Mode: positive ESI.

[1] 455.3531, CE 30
[109.1017,999] <C8H13+>, [194.1148,739], [95.0858,695] <C7H11+>, [437.2443,688], [123.1181,496] <C9H15+>, [53.9668,492], [161.1335,484] <C12H17+>, [175.1476,453] <C13H19+>, [207.1703,444]
Call: Best ion formula, uncertain: C30H47O3+. Estimated probability 0.89. RT 4.9 min.
Possible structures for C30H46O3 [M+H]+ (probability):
  12% Elemonic acid, CC(C)=CCCC(C(=O)O)C1CCC2(C)C3=C(CCC12C)C1(C)CCC(=O)C(C)(C)C1CC3
  88% other

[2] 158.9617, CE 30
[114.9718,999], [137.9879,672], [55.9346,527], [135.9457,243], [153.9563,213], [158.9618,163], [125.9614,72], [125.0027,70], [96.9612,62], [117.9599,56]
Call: Reads as inorganic or metal-containing ion. Estimated probability 0.80. RT 4.9 min.

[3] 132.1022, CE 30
[86.0966,999] <C5H12N+ (loss of CH2O2)>, [88.0044,308], [111.0209,155], [97.0097,86], [42.0341,85] <C2H4N+ (loss of C4H10O2)>, [87.1002,63], [112.0182,61], [89.0022,56], [132.1023,54] <C6H14NO2+ (precursor)>, [91.0299,38]
Call: Ion C6H14NO2+, likely [M+H]+ of C6H13NO2; structure open. Class: Carboxylic acids and derivatives. A better scan would help confirm this. Estimated probability 0.93. RT 4.9 min.
Possible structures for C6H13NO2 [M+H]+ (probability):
  12% Leucine, CC(C)CC(N)C(=O)O
  6% Isoleucine, CCC(C)C(N)C(=O)O
  4% Norleucine, CCCCC(N)C(=O)O
  78% other

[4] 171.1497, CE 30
[89.0715,999] <C3H9N2O+ (loss of C6H10)>, [171.1495,881] <C9H19N2O+ (precursor)>, [46.0653,808] <C2H8N+>, [72.0447,722] <C3H6NO+ (loss of C6H13N)>, [130.9664,283], [148.9779,245], [83.0858,156] <C6H11+ (piece *C1CCCCC1)>, [164.0930,129], [130.9904,127]
Call: Likely 3-Cyclohexyl-1,1-dimethylurea, CN(C)C(=O)NC1CCCCC1 (C9H18N2O, [M+H]+). Class: Organic carbonic acids and derivatives. Estimated probability 0.88. RT 4.9 min.
Possible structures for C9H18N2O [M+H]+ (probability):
  88% 3-Cyclohexyl-1,1-dimethylurea, CN(C)C(=O)NC1CCCCC1
  12% other

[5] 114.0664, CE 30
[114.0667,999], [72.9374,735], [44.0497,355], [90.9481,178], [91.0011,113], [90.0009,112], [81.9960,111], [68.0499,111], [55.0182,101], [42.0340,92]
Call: Best ion formula, uncertain: C4H8N3O+. The call may need more than this one scan. The spectrum may be mixed. RT 4.9 min.

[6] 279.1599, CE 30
[149.0237,999] <C8H5O3+>, [57.0701,76] <C4H9+>, [81.0702,69] <C6H9+>, [221.1155,67], [219.0574,57], [150.0270,50], [95.0860,46] <C7H11+>, [109.1025,43] <C8H13+>, [123.1179,40] <C9H15+>, [67.0546,40]
Call: Tentatively Dibutyl phthalate, CCCCOC(=O)c1ccccc1C(=O)OCCCC or a related isomer (C16H22O4, [M+H]+). Class: Benzene and substituted derivatives. Estimated probability 0.65. RT 4.9 min.
Possible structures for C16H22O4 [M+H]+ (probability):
  65% Dibutyl phthalate, CCCCOC(=O)c1ccccc1C(=O)OCCCC
  8% Diisobutyl phthalate, CC(C)COC(=O)c1ccccc1C(=O)OCC(C)C
  27% other

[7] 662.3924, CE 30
[148.1125,999] <C10H14N+>, [495.2650,59], [149.1160,46], [346.2143,42] <C19H28N3O3+>, [261.1962,40] <C16H25N2O+>, [439.2041,23], [233.1298,19], [231.1597,12], [198.2297,11], [216.1047,10]
Call: Ion C37H52N5O6+, likely [M+H]+ of C37H51N5O6; structure open. Estimated probability 0.72. RT 4.9 min.
Possible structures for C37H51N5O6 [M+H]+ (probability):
  13% Mucronine D, CCC(C)C1NC(=O)C2C(CCN2C(=O)C(CC(C)C)NC(=O)C(Cc2ccccc2)N(C)C)Oc2ccc(OC)c(c2)C=CNC1=O
  6% CCC(C)C1NC(=O)C2C(CCN2C(=O)C(NC(=O)C(Cc2ccccc2)N(C)C)C(C)CC)Oc2ccc(OC)c(c2)C=CNC1=O
  4% CCC(C)C1NC(=O)C2C(CCN2C(=O)C(CC(C)C)NC(=O)C(Cc2ccccc2)N(C)C)Oc2ccc(c(OC)c2)C=CNC1=O
  77% other

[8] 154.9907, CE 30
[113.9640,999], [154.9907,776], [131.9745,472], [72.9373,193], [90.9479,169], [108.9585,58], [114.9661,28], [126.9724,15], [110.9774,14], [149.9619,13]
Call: Reads as inorganic or metal-containing ion. Estimated probability 0.80. RT 4.9 min.

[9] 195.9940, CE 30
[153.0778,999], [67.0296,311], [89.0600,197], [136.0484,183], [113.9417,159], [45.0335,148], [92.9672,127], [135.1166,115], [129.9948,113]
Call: Unassigned. RT 4.9 min.

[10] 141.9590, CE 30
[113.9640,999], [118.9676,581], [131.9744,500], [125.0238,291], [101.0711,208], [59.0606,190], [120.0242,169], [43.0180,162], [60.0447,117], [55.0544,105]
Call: Reads as inorganic or metal-containing ion. Estimated probability 0.80. RT 4.9 min.

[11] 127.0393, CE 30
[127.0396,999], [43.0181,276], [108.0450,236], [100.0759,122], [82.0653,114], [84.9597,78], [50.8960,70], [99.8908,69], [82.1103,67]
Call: Ion formula C6H7O3+; adduct and structure open. RT 4.9 min.

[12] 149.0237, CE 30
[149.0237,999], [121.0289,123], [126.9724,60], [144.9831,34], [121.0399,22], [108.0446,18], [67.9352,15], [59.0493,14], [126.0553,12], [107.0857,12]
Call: Ion formula C8H5O3+; adduct and structure open. May be an in-source fragment. RT 4.9 min.

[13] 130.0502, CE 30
[84.0446,999] <C4H6NO+ (loss of CH2O2)>, [130.0503,338] <C5H8NO3+ (precursor)>, [42.0341,126] <C2H4N+ (loss of C3H4O3)>, [126.9725,121], [57.0701,116], [74.0967,110], [108.0231,89], [87.0555,85], [84.0812,85], [88.0047,62]
Call: Likely Pyroglutamic acid, O=C1CCC(C(=O)O)N1 (C5H7NO3, [M+H]+). Class: Carboxylic acids and derivatives. Estimated probability 0.73. The spectrum may be mixed. RT 4.9 min.
Possible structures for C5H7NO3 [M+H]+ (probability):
  73% Pyroglutamic acid, O=C1CCC(C(=O)O)N1
  27% other

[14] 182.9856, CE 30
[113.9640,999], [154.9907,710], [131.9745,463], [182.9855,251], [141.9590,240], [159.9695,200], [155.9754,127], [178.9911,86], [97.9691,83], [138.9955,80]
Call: Reads as inorganic or metal-containing ion. Estimated probability 0.80. RT 4.9 min.

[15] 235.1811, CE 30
[86.0966,999] <C5H12N+>, [235.1790,65] <C14H23N2O+ (precursor)>, [112.9875,61], [174.9685,54], [177.0570,54], [136.9586,51]
Call: Ion C14H23N2O+, likely [M+H]+ of C14H22N2O; structure open. Estimated probability 0.82. RT 4.9 min.

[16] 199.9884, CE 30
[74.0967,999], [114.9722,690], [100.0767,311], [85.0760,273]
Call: Reads as iron adduct ion (FeC5H8N2O3+). A better scan would help confirm this. Estimated probability 0.93. RT 4.9 min.

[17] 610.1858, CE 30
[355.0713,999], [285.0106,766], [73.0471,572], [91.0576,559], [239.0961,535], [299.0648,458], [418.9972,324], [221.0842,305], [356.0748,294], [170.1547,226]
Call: Reads as siloxane background ion. Estimated probability 0.95. RT 4.9 min.

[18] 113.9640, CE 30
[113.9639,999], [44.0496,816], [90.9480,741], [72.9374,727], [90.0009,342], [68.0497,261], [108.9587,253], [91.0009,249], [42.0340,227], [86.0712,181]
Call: Reads as iron adduct ion (FeC2H4NO+). Estimated probability 0.97. RT 4.9 min.

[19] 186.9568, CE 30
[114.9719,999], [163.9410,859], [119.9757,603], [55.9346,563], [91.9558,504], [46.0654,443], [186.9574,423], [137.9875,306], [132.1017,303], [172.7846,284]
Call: Reads as inorganic or metal-containing ion. Estimated probability 0.65. RT 4.9 min.

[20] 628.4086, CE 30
[114.1279,999] <C7H16N+>, [615.4672,70], [110.9577,66], [204.8829,66], [94.8818,62], [133.0645,61] <C9H9O+>
Call: Best ion formula, uncertain: C34H54N5O6+. Estimated probability 0.70. RT 4.9 min.
Possible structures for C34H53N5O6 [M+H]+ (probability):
  20% CCC(C)C1NC(=O)C2C(CCN2C(=O)C(NC(=O)C(C(C)CC)N(C)C)C(C)CC)Oc2ccc(OC)c(c2)C=CNC1=O
  12% CCC(C)C1NC(=O)C2C(CCN2C(=O)C(NC(=O)C(CC(C)C)N(C)C)C(C)CC)Oc2ccc(OC)c(c2)C=CNC1=O
  11% CCC(C)C1NC(=O)C2C(CCN2C(=O)C(NC(=O)C(N(C)C)C(C)(C)C)C(C)CC)Oc2ccc(OC)c(c2)C=CNC1=O
  6% COc1ccc2cc1C=CN=C(O)C(CC(C)C)N=C(O)C1C(CCN1C(=O)C(CC(C)C)NC(=O)C(CC(C)C)N(C)C)O2
  51% other

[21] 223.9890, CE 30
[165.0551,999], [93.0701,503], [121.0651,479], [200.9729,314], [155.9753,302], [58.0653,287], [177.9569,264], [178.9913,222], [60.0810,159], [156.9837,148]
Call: Unassigned. The spectrum may be mixed. RT 4.9 min.

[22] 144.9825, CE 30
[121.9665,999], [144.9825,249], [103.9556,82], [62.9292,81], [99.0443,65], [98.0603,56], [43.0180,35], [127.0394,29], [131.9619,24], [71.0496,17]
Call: Reads as inorganic or metal-containing ion. Estimated probability 0.80. RT 4.9 min.

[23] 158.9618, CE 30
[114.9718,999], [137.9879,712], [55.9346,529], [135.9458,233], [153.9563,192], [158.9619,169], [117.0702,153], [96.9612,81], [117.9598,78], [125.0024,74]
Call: Reads as inorganic or metal-containing ion. Estimated probability 0.80. RT 4.9 min.

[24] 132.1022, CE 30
[86.0966,999] <C5H12N+ (loss of CH2O2)>, [111.0205,374], [112.0182,181], [88.0044,122], [42.0340,60] <C2H4N+ (loss of C4H10O2)>, [89.0022,53], [97.0096,42], [132.1024,41] <C6H14NO2+ (precursor)>, [87.0997,38], [44.0496,30]
Call: Tentatively Leucine, CC(C)CC(N)C(=O)O or a related isomer (C6H13NO2, [M+H]+). Class: Carboxylic acids and derivatives. A better scan would help confirm this. Estimated probability 0.58. RT 4.9 min.
Possible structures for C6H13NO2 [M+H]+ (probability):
  58% Leucine, CC(C)CC(N)C(=O)O
  8% Isoleucine, CCC(C)C(N)C(=O)O
  34% other

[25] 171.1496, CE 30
[89.0712,999] <C3H9N2O+ (loss of C6H10)>, [171.1503,903] <C9H19N2O+ (precursor)>, [46.0653,784] <C2H8N+>, [72.0445,645] <C3H6NO+ (loss of C6H13N)>, [148.9772,314], [130.9665,247], [83.0858,245] <C6H11+ (piece *C1CCCCC1)>, [57.9522,118]
Call: Likely 3-Cyclohexyl-1,1-dimethylurea, CN(C)C(=O)NC1CCCCC1 (C9H18N2O, [M+H]+). Class: Organic carbonic acids and derivatives. Estimated probability 0.89. RT 4.9 min.
Possible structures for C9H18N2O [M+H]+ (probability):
  89% 3-Cyclohexyl-1,1-dimethylurea, CN(C)C(=O)NC1CCCCC1
  11% other

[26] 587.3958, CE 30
[73.0288,999] <C3H5O2+>, [81.0705,427] <C6H9+>, [109.1021,425] <C8H13+>, [149.1328,395] <C11H17+>, [230.8753,394], [123.1178,368] <C9H15+>, [337.2834,354], [135.1169,353] <C10H15+>, [280.9984,306]
Call: Best ion formula, uncertain: C35H55O7+. Estimated probability 0.74. RT 4.9 min.

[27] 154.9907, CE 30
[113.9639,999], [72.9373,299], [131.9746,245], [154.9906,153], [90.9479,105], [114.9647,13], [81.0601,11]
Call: Reads as inorganic or metal-containing ion. Estimated probability 0.80. RT 4.9 min.

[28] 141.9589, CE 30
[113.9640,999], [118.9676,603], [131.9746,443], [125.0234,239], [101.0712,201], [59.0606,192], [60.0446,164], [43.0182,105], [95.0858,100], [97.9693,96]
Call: Reads as inorganic or metal-containing ion. Estimated probability 0.80. RT 5.0 min.

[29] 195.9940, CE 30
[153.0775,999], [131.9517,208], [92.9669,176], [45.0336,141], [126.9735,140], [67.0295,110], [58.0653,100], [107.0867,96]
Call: No confident match or formula. RT 5.0 min.

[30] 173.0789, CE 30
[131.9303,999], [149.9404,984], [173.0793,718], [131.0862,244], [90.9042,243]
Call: Reads as inorganic or metal-containing ion. A better scan would help confirm this. Estimated probability 0.78. The spectrum may be mixed. RT 5.0 min.

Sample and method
Source: Chryseobacterium timonianum
Acquired on: Thermo Orbitrap Exploris 120
Group: psychrophile
Strain: isolate C5
Treatment: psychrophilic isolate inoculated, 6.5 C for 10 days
Method: positive ion mode
Material: sterilized milk culture
Sample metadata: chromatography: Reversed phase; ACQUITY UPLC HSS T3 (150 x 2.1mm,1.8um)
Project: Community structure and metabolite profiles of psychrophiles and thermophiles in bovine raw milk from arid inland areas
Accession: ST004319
